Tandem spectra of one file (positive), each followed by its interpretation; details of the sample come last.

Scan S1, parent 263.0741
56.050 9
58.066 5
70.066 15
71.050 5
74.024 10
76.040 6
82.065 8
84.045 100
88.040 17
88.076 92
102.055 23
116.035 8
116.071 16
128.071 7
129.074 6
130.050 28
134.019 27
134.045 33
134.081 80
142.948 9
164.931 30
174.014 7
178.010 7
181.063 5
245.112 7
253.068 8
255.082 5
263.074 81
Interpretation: By mass alone: 130.050 C5H8NO3+, 128.071 C6H10NO2+, 116.071 C5H10NO2+, 116.035 C4H6NO3+, 102.055 C4H8NO2+, 88.076 C4H10NO+, 88.040 C3H6NO2+, 82.065 C5H8N+, 76.040 C2H6NO2+. No formula scored well. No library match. Retention time: 60 s.

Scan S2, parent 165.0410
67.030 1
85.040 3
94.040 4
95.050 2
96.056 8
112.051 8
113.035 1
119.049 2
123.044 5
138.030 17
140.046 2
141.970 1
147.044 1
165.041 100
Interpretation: C6H4N4O2, seen as [M+H]+; assigned to Lumazine, O=c1[nH]c(=O)c2nccnc2[nH]1. Retention time: 78 s.

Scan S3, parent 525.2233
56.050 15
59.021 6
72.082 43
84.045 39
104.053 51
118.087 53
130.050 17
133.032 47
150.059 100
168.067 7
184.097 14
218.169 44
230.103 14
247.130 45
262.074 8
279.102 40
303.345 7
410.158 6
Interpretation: By mass alone: 130.050 C5H8NO3+, 118.087 C5H12NO2+. No formula scored well. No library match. Retention time: 84 s.

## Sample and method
Sample origin: Synechococcus elongatus
Mass spectrometer: Q Exactive HF
Run details: treatment: CutA protein flow injection; genotype: wild type; extract: 20% methanol
Study: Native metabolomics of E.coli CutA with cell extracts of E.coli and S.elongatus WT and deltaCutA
